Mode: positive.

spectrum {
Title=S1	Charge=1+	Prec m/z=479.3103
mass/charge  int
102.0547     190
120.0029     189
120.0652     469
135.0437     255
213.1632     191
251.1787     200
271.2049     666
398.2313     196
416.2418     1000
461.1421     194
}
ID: Fragments with one fitting formula: 120.0652 C4H10NO3+, 102.0547 C4H8NO2+. Tentative formulas, best first: C26H43N2O6+ (score 0.17, explains 66%). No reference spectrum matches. RT 326 s.

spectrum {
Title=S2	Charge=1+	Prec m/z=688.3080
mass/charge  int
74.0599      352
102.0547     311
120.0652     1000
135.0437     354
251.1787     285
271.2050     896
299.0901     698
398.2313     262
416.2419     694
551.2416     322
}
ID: Tentative formulas, best first: C32H51NO13P+ (score 0.75, explains 100%); C39H46NO10+ (score 0.15, explains 100%). Assuming C32H51NO13P+: fragment formulas: 416.2419 C24H34NO5+, 398.2313 C24H32NO4+, 299.0901 C17H15O5+, 271.2050 C19H27O+, 251.1787 C19H23+, 135.0437 C8H7O2+, 120.0652 C4H10NO3+, 102.0547 C4H8NO2+, 74.0599 C3H8NO+. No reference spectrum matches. RT 326 s.

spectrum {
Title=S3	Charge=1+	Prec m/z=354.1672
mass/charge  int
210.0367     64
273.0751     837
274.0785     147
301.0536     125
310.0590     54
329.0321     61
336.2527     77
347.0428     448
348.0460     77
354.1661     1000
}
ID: Best ion formula, uncertain: C19H25NNaO4+. RT 327 s.

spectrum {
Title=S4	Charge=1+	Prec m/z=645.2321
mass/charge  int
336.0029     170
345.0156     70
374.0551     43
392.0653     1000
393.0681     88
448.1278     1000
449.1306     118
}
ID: Best ion formula, uncertain: C33H39O13+. What was isolated is the M+2 isotope of that ion. RT 327 s.

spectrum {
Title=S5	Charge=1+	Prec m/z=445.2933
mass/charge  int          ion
267.1738     216          C19H23O+
285.1843     311          C19H25O2+
313.2154     262          C21H29O2+
334.0076     154
390.0702     685
391.2618     195          C27H35O2+
409.2725     1000         C27H37O3+
410.2758     173
427.2827     629          C27H39O4+
445.2933     633          C27H41O5+ (precursor)
}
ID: Likely formula C27H40O5 ([M+H]+, ion C27H41O5+). Estimated probability 0.80. RT 328 s.

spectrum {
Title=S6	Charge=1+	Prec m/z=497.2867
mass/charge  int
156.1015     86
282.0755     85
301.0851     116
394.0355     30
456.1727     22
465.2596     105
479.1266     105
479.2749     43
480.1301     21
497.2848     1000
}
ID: Best ion formula, uncertain: C28H42NaO6+. This scan alone may not settle the call. RT 330 s.

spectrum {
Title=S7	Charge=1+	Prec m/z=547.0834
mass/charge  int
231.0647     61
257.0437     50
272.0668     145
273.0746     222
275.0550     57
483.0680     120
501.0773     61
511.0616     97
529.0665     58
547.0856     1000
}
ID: Likely formula C28H18O12 ([M+H]+, ion C28H19O12+). RT 330 s.

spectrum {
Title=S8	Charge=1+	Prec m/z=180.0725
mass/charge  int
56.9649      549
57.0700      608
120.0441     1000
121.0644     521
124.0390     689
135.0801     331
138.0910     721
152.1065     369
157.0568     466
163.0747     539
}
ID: Fragments with one fitting formula: 57.0700 C4H9+. No confident formula. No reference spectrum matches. RT 331 s.

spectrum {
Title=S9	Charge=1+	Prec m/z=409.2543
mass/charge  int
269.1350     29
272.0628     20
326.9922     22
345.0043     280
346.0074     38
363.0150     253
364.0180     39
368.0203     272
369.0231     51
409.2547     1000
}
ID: Best ion formula, uncertain: C21H38NaO6+. This scan alone may not settle the call. RT 331 s.

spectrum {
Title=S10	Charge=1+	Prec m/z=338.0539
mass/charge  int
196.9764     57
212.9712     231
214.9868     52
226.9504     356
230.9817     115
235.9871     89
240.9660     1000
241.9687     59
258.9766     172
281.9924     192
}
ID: Reads as inorganic or metal-containing ion. Estimated probability 0.80. RT 331 s.

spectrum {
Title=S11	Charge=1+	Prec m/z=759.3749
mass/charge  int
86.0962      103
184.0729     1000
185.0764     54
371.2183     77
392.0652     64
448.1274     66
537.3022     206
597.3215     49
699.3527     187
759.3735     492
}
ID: Neutral losses: C2H4O2 to 699.3527. Fragments with one fitting formula: 86.0962 C5H12N+. No confident formula. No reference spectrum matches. RT 332 s.

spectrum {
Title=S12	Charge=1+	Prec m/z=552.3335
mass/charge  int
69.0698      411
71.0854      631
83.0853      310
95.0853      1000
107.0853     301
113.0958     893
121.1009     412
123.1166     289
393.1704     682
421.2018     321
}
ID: Fragments with one fitting formula: 123.1166 C9H15+, 113.0958 C7H13O+, 107.0853 C8H11+, 95.0853 C7H11+, 83.0853 C6H11+, 71.0854 C5H11+, 69.0698 C5H9+. No confident formula. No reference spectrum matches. RT 333 s.

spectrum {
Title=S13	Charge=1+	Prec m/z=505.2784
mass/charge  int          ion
57.0701      123          C4H9+
69.0698      734          C5H9+
81.0697      155          C6H9+
83.0853      257          C6H11+
95.0489      157          C6H7O+
109.0646     217          C7H9O+
121.0645     133          C8H9O+
137.0594     122          C8H9O2+
149.0593     120          C9H9O2+
505.2771     1000         C28H41O8+ (precursor)
}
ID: Best ion formula, uncertain: C28H41O8+. Estimated probability 0.63. RT 333 s.

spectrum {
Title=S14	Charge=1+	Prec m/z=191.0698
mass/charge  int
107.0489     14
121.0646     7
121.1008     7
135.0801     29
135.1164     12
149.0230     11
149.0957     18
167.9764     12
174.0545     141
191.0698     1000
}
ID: Probably not a sample metabolite as such: calcium adduct ion, CaC5H15N2O3+. Estimated probability 0.74. RT 333 s.

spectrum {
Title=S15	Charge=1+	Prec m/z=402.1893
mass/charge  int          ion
81.0697      584          C6H9+
91.0540      530          C7H7+
93.0697      644          C7H9+
95.0853      1000         C7H11+
107.0853     586          C8H11+
109.1010     397          C8H13+
119.0853     396          C9H11+
121.1009     624
159.1164     400          C12H15+
246.1118     491          C14H16NO3+
}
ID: Likely formula C22H27NO6 ([M+H]+, ion C22H28NO6+). This scan alone may not settle the call. Estimated probability 0.79. RT 333 s.
Possible structures for C22H27NO6 [M+H]+ (probability): Lucilactaene, CC=C(C=C(C)C=CC=CC=C(C)C(=O)C1C(O)=NC2(O)CCOC12)C(=O)OC (21%); CC=C(C=C(C)C=CC=CC=C(C)C(=O)C12OC1C(CCO)NC2=O)C(=O)OC (7%); not listed (72%)

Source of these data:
Species: Alternaria
Instrument: Q Exactive
Preparation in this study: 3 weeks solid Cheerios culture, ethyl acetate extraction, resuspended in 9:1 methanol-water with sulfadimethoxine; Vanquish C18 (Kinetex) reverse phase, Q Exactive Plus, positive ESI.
Extract: ethyl acetate
Material: fungal culture extract
Method: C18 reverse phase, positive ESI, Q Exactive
Time: 3 weeks
Study: Chemical and Genetic Fungal Diversity
Tags: LCMS, ALTERNARIA
